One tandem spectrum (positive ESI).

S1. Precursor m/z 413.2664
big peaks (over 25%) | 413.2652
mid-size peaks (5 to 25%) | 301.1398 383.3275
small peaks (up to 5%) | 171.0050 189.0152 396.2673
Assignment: The ion is C24H38NaO4+. tR 8.0 min.

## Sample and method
Organism or sample type: Mus musculus
Run type: standard
Method: QTOF positive mode
Material: lipid standards
Title: Metabolomics Workbench ST000681 - GNPS - Retinal tissue knockout to study efflux of cholesterol (AGCA1/G1 double KO - TY and LysM cre)
Repository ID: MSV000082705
